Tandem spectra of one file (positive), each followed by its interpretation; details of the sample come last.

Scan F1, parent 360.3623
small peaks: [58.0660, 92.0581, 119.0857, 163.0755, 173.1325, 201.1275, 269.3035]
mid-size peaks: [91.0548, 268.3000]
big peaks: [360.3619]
Fragments with one fitting formula: 119.0857 C9H11+, 91.0548 C7H7+, 58.0660 C3H8N+. Possible markers: 91.0548 (benzyl or tropylium). Elutes at 62.3 min.

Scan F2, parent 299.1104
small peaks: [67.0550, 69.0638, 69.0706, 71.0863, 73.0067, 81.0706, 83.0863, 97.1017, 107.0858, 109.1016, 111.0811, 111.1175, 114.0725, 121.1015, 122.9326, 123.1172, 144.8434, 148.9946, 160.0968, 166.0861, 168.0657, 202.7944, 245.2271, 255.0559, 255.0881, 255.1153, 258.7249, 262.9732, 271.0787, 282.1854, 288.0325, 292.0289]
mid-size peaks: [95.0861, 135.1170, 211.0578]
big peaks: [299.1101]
Fragments with one fitting formula: 121.1015 C9H13+, 111.1175 C8H15+, 111.0811 C7H11O+, 109.1016 C8H13+, 107.0858 C8H11+, 97.1017 C7H13+, 95.0861 C7H11+, 83.0863 C6H11+, 81.0706 C6H9+, 71.0863 C5H11+, 69.0706 C5H9+, 67.0550 C5H7+. Elutes at 62.4 min.

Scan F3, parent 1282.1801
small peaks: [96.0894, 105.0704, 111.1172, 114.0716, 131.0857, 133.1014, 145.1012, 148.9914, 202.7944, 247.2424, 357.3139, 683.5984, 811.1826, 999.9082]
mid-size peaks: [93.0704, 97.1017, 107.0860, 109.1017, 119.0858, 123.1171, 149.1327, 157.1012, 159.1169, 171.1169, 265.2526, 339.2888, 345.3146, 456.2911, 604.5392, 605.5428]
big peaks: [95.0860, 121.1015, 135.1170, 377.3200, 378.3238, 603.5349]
Fragments with one fitting formula: 171.1169 C13H15+, 159.1169 C12H15+, 157.1012 C12H13+, 145.1012 C11H13+, 133.1014 C10H13+, 131.0857 C10H11+, 123.1171 C9H15+, 121.1015 C9H13+, 119.0858 C9H11+, 111.1172 C8H15+, 109.1017 C8H13+, 107.0860 C8H11+, 105.0704 C8H9+, 97.1017 C7H13+, 95.0860 C7H11+, 93.0704 C7H9+. Elutes at 62.2 min.

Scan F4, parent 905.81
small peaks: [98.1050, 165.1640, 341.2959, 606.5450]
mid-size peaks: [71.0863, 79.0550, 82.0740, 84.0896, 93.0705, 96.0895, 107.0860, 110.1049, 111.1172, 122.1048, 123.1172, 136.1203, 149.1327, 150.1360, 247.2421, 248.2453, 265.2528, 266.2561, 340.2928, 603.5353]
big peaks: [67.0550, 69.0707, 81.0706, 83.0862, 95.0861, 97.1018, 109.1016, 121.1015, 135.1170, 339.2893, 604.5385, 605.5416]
Fragments with one fitting formula: 165.1640 C12H21+, 123.1172 C9H15+, 121.1015 C9H13+, 111.1172 C8H15+, 109.1016 C8H13+, 107.0860 C8H11+, 97.1018 C7H13+, 95.0861 C7H11+, 93.0705 C7H9+, 83.0862 C6H11+, 81.0706 C6H9+, 79.0550 C6H7+, 71.0863 C5H11+, 69.0707 C5H9+, 67.0550 C5H7+. Elutes at 62.3 min.

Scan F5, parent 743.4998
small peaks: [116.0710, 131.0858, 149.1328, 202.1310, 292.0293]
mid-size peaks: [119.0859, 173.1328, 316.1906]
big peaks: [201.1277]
Fragments with one fitting formula: 173.1328 C13H17+, 131.0858 C10H11+, 119.0859 C9H11+, 116.0710 C5H10NO2+. Elutes at 61.7 min.

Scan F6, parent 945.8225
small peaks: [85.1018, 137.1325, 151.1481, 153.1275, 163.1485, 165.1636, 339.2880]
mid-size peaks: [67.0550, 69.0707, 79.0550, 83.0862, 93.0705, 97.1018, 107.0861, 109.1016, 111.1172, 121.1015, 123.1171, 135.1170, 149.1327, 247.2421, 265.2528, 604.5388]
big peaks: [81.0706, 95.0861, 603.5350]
Fragments with one fitting formula: 163.1485 C12H19+, 151.1481 C11H19+, 137.1325 C10H17+, 123.1171 C9H15+, 121.1015 C9H13+, 111.1172 C8H15+, 109.1016 C8H13+, 107.0861 C8H11+, 97.1018 C7H13+, 95.0861 C7H11+, 93.0705 C7H9+, 83.0862 C6H11+, 81.0706 C6H9+, 79.0550 C6H7+, 69.0707 C5H9+, 67.0550 C5H7+. Elutes at 62.3 min.

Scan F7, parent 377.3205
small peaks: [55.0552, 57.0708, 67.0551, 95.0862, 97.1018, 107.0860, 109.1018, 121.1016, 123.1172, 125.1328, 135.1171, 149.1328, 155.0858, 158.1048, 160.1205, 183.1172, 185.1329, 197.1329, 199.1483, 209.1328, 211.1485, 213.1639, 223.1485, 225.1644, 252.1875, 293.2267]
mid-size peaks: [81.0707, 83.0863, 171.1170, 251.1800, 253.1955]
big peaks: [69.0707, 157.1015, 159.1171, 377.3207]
Fragments with one fitting formula: 171.1170 C13H15+, 159.1171 C12H15+, 157.1015 C12H13+, 155.0858 C12H11+, 125.1328 C9H17+, 123.1172 C9H15+, 121.1016 C9H13+, 109.1018 C8H13+, 107.0860 C8H11+, 97.1018 C7H13+, 95.0862 C7H11+, 83.0863 C6H11+, 81.0707 C6H9+, 69.0707 C5H9+, 67.0551 C5H7+, 57.0708 C4H9+. Elutes at 62.1 min.

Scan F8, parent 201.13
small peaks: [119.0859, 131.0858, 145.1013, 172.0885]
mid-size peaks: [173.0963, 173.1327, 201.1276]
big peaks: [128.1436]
Fragments with one fitting formula: 128.1436 C8H18N+. Elutes at 62.3 min.

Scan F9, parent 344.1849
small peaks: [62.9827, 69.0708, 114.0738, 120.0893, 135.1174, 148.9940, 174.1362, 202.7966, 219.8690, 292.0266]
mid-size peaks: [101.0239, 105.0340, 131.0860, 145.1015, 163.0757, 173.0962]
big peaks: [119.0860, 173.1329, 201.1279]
Fragments with one fitting formula: 173.1329 C13H17+, 145.1015 C11H13+, 131.0860 C10H11+, 119.0860 C9H11+, 101.0239 C4H5O3+, 69.0708 C5H9+. Elutes at 61.8 min.

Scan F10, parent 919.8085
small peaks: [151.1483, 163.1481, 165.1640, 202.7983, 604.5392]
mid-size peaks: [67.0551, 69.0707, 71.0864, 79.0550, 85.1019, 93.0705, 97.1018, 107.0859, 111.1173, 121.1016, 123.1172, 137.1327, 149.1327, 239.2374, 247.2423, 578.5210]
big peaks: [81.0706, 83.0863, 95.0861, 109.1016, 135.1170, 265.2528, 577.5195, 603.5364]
Fragments with one fitting formula: 165.1640 C12H21+, 163.1481 C12H19+, 151.1483 C11H19+, 137.1327 C10H17+, 123.1172 C9H15+, 121.1016 C9H13+, 111.1173 C8H15+, 109.1016 C8H13+, 107.0859 C8H11+, 97.1018 C7H13+, 95.0861 C7H11+, 93.0705 C7H9+, 85.1019 C6H13+, 83.0863 C6H11+, 81.0706 C6H9+, 79.0550 C6H7+, 71.0864 C5H11+, 69.0707 C5H9+, 67.0551 C5H7+. Elutes at 62.4 min.

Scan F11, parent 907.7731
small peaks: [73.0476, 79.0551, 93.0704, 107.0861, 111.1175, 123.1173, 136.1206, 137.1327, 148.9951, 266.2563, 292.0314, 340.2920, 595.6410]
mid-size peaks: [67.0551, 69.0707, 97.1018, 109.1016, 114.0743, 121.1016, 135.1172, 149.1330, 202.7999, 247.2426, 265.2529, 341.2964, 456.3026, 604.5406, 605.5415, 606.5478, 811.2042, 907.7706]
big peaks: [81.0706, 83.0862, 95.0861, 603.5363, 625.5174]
Fragments with one fitting formula: 137.1327 C10H17+, 123.1173 C9H15+, 121.1016 C9H13+, 111.1175 C8H15+, 109.1016 C8H13+, 107.0861 C8H11+, 97.1018 C7H13+, 95.0861 C7H11+, 93.0704 C7H9+, 83.0862 C6H11+, 81.0706 C6H9+, 79.0551 C6H7+, 69.0707 C5H9+, 67.0551 C5H7+. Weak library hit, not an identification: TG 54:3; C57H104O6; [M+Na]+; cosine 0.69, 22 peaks. Elutes at 61.8 min.

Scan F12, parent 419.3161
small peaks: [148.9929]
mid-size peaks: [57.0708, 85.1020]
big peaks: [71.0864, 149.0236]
Fragments with one fitting formula: 85.1020 C6H13+, 71.0864 C5H11+, 57.0708 C4H9+. Elutes at 62.1 min.

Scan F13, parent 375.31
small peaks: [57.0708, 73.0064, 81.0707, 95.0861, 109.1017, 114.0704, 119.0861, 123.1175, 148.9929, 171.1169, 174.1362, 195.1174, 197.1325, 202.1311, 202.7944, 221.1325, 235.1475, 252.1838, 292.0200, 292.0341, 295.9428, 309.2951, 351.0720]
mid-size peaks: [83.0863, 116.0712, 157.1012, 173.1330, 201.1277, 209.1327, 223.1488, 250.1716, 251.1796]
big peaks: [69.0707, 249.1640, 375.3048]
Fragments with one fitting formula: 173.1330 C13H17+, 171.1169 C13H15+, 157.1012 C12H13+, 123.1175 C9H15+, 119.0861 C9H11+, 116.0712 C5H10NO2+, 109.1017 C8H13+, 95.0861 C7H11+, 83.0863 C6H11+, 81.0707 C6H9+, 69.0707 C5H9+, 57.0708 C4H9+. Elutes at 61.9 min.

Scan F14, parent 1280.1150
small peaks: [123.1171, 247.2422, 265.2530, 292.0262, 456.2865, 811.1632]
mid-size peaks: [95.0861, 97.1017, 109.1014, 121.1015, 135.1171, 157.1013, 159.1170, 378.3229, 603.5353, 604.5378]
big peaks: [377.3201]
Fragments with one fitting formula: 159.1170 C12H15+, 157.1013 C12H13+, 123.1171 C9H15+, 121.1015 C9H13+, 109.1014 C8H13+, 97.1017 C7H13+, 95.0861 C7H11+. Elutes at 62.2 min.

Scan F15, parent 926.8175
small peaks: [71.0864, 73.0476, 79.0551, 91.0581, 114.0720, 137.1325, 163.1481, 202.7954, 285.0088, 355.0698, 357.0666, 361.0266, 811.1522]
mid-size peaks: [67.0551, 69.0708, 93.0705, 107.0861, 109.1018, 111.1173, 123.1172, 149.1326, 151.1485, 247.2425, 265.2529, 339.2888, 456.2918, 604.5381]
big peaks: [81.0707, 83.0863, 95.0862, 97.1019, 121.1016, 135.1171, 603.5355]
Fragments with one fitting formula: 151.1485 C11H19+, 123.1172 C9H15+, 121.1016 C9H13+, 111.1173 C8H15+, 109.1018 C8H13+, 107.0861 C8H11+, 97.1019 C7H13+, 95.0862 C7H11+, 93.0705 C7H9+, 83.0863 C6H11+, 81.0707 C6H9+, 79.0551 C6H7+, 71.0864 C5H11+, 69.0708 C5H9+, 67.0551 C5H7+. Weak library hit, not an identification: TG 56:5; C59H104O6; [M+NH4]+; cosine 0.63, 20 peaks. Elutes at 62.5 min.

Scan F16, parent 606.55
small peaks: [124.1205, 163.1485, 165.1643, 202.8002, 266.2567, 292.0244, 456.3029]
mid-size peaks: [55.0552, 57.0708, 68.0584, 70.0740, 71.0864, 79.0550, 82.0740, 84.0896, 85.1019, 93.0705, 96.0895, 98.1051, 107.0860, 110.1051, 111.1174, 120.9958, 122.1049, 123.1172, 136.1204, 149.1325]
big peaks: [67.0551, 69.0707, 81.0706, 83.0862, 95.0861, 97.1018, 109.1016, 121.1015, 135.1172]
Fragments with one fitting formula: 165.1643 C12H21+, 163.1485 C12H19+, 123.1172 C9H15+, 121.1015 C9H13+, 111.1174 C8H15+, 109.1016 C8H13+, 107.0860 C8H11+, 97.1018 C7H13+, 95.0861 C7H11+, 93.0705 C7H9+, 85.1019 C6H13+, 83.0862 C6H11+, 81.0706 C6H9+, 79.0550 C6H7+, 71.0864 C5H11+, 69.0707 C5H9+, 67.0551 C5H7+, 57.0708 C4H9+, 55.0552 C4H7+. Elutes at 62.4 min.

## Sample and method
Source: Aspergillus aculeatus
Instrument: Q Exactive
Study: FAC-MS A terreus
